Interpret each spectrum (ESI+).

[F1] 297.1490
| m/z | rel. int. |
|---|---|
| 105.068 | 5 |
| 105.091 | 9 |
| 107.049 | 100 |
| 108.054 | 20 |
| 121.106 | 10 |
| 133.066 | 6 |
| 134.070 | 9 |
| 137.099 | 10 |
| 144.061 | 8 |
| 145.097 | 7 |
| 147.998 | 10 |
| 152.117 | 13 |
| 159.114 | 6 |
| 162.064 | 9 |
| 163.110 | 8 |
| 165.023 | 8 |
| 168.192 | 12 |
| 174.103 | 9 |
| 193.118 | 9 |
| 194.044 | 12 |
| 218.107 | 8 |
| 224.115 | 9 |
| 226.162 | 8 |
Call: Likely formula C19H20O3 ([M+H]+, ion C19H21O3+). tR 265 s.
Assigned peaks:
  133.066 = C9H9O+
  107.049 = C7H7O+
  105.091 = C5H13O2+
Chance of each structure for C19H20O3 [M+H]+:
  Platyphyllenone, O=C(C=CCCc1ccc(O)cc1)CCc1ccc(O)cc1 (0.18)
  other (0.82)

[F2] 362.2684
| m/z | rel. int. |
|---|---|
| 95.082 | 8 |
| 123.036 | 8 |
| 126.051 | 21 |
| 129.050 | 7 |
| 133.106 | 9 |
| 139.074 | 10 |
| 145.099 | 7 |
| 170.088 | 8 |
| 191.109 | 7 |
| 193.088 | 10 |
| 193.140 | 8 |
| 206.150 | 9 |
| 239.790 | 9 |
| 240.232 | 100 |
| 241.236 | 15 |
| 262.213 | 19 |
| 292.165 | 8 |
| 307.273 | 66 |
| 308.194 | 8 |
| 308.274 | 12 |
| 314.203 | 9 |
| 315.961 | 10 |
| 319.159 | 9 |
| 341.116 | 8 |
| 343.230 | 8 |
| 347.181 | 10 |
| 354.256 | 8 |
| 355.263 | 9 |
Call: Ion formula C22H36NO3+; adduct and structure open. Much of the strong signal is not assigned to this ion. tR 285 s.

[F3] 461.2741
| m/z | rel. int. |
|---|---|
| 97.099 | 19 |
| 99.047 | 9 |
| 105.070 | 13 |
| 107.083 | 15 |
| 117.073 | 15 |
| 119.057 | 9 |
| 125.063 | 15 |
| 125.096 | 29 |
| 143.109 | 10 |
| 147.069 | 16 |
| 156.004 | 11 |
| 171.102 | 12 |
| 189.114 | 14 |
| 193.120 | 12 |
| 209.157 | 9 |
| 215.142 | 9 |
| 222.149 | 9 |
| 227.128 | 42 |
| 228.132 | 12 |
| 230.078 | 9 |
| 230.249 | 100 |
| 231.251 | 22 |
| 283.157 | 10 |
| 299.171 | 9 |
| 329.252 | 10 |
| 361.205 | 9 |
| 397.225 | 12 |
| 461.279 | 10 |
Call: By mass alone: 105.070 C8H9+. No confident formula. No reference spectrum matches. tR 313 s.

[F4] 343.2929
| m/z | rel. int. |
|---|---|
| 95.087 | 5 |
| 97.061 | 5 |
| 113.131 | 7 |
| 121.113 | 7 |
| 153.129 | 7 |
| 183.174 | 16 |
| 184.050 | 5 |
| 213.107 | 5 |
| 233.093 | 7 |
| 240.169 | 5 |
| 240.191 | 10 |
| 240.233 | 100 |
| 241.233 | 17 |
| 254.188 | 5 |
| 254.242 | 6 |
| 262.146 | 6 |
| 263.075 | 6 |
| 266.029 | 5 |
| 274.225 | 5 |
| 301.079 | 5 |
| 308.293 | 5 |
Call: Ion formula C19H39N2O3+; adduct and structure open. This scan alone may not settle the call. tR 332 s.
Assigned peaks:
  240.233 = C15H30NO+
  183.174 = C12H23O+

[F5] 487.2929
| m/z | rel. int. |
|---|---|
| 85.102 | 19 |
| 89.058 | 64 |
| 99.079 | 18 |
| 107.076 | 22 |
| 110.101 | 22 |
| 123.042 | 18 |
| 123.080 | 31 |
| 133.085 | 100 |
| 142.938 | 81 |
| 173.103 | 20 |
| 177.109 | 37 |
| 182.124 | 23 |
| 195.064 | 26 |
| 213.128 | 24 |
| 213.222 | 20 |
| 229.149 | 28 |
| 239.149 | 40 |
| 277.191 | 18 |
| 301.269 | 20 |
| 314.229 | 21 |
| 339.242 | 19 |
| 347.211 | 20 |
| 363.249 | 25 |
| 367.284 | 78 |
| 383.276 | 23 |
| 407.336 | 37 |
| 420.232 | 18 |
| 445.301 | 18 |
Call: Best ion formula, uncertain: C22H47O9S+. This scan alone may not settle the call. tR 344 s.

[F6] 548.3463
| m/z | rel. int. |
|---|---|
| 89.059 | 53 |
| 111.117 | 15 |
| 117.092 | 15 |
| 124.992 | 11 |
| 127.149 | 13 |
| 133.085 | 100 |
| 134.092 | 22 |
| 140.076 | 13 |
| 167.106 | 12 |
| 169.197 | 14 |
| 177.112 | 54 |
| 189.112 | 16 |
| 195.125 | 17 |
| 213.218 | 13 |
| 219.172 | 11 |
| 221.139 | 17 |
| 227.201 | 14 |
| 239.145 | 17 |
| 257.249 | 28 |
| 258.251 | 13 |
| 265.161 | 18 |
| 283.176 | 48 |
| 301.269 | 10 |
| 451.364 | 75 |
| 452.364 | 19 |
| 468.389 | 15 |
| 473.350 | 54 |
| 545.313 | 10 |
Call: Tentatively CCCCCCCCCCCCOCCOCCOCCOCCOCCOCCOS(=O)(=O)O or a related isomer (C24H50O10S, [M+NH4]+). Likely class: Organic sulfuric acids and derivatives. This scan alone may not settle the call. tR 348 s.
Assigned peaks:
  451.364 = C24H51O7+ (H3NO3S lost)
  283.176 = C12H27O7+
  265.161 = C16H25OS+
  239.145 = C14H23OS+
  227.201 = C14H27O2+
  221.139 = C10H21O5+
  195.125 = C11H17NO2+•
  189.112 = C9H17O4+
  167.106 = C10H15O2+
  111.117 = C8H15+
Chance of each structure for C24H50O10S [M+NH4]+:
  CCCCCCCCCCCCOCCOCCOCCOCCOCCOCCOS(=O)(=O)O (0.61)
  other (0.39)

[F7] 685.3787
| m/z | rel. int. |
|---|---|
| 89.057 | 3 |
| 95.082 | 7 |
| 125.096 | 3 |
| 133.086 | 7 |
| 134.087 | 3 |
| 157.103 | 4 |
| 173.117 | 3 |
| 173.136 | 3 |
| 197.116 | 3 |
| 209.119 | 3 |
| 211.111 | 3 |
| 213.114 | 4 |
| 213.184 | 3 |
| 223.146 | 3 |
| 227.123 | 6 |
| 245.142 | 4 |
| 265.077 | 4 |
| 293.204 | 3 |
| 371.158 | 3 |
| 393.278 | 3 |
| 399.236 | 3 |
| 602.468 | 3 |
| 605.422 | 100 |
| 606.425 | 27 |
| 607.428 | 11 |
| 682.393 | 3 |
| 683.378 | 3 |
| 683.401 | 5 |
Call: Likely formula C30H62O13S ([M+Na]+, ion C30H62NaO13S+). This scan alone may not settle the call. tR 355 s.
Assigned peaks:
  605.422 = C30H62NaO10+ (SO3 lost)
Chance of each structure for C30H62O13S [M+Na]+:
  CCCCCCCCCCCCOCCOCCOCCOCCOCCOCCOCCOCCOCCOS(=O)(=O)O (0.34)
  other (0.66)

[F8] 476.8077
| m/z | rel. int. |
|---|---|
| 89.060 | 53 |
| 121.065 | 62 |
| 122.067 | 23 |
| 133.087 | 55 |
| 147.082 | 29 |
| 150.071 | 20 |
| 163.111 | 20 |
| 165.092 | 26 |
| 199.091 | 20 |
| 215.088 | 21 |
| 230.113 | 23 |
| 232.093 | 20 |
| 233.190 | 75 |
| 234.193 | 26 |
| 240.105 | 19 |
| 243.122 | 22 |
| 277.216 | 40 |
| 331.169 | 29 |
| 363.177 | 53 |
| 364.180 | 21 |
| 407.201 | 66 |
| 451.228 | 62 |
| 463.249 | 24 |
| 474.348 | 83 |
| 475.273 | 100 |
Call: By mass alone: 89.060 C4H9O2+. Often a marker: 89.060 (polyethylene glycol unit); isomers are possible. No confident formula. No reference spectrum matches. tR 357 s.

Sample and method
Sample origin: Homo sapiens
Instrument: maXis
Method: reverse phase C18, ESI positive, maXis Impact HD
Side: Right
Time: clinic visit
Material: hand skin swab
Clinical group: transplant recipients, chronic illness
Treatment: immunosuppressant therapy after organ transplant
Extract: methanol 100%
Project: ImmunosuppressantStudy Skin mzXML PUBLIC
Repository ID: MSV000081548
